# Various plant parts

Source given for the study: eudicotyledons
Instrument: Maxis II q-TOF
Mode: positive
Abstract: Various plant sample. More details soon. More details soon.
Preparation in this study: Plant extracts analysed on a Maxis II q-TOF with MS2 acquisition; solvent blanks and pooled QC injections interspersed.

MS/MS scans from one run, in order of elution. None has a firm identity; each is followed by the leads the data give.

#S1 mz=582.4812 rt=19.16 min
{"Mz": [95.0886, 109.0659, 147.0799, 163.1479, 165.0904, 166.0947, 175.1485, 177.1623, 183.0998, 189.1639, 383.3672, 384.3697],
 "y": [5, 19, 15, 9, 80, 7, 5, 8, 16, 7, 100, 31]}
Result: Formula candidates: C38H64NO3+ (90% of fragment height).

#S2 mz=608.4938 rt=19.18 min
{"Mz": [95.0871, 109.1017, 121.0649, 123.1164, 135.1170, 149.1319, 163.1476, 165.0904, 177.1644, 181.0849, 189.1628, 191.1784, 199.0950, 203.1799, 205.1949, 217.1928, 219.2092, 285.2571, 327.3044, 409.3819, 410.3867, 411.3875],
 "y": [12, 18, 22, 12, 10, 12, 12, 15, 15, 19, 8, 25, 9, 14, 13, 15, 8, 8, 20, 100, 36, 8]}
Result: Small ions: 109.1017 C8H13+, 95.0871 C7H11+.

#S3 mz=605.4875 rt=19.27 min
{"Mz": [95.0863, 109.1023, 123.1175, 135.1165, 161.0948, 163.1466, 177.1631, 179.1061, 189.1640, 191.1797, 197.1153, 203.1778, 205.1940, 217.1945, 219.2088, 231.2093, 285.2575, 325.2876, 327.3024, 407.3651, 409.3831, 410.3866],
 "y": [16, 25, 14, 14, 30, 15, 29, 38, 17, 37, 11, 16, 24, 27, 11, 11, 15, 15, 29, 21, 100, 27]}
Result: Formula candidates: C41H65O3+ (100% of fragment height). Small ions: 109.1023 C8H13+, 95.0863 C7H11+.

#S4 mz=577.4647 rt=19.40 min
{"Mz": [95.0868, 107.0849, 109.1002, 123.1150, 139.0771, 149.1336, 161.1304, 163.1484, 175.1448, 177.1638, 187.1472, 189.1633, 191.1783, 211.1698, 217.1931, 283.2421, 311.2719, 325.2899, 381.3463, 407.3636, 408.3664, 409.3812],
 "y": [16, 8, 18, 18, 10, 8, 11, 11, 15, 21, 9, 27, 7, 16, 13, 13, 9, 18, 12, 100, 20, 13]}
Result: Small ions: 95.0868 C7H11+.

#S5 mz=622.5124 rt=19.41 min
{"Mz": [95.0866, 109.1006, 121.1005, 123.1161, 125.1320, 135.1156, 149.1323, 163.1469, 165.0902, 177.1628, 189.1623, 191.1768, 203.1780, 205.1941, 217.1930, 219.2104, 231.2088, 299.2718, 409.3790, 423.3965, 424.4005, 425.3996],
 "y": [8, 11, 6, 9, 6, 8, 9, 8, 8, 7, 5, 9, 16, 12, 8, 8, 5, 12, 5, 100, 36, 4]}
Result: Formula candidates: C36H68N3O5+ (100% of fragment height). Small ions: 125.1320 C9H17+, 95.0866 C7H11+.

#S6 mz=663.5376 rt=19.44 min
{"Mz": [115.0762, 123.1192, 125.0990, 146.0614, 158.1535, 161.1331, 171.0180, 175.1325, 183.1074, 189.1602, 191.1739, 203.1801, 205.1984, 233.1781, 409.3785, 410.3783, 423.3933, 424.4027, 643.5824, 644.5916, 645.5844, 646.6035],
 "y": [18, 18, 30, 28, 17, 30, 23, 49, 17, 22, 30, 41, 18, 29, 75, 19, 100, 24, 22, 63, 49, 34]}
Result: No annotation.

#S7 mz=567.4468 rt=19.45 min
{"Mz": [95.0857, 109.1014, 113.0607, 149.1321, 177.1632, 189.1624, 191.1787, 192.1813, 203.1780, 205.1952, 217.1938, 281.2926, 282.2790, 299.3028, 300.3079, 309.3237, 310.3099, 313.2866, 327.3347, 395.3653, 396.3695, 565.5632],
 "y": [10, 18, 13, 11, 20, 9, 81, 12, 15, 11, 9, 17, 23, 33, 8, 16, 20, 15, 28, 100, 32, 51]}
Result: Unassigned.

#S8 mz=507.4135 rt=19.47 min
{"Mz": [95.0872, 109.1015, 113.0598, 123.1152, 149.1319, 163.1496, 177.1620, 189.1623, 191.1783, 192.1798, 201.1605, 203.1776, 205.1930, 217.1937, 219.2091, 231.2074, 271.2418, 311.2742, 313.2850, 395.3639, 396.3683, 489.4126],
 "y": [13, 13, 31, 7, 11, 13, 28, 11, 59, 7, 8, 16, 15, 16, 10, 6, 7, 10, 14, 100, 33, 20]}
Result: Formula candidates: C30H55N2O4+ (88% of fragment height); C33H56NaO2+ (92% of fragment height). Small ions: 109.1015 C8H13+, 95.0872 C7H11+.
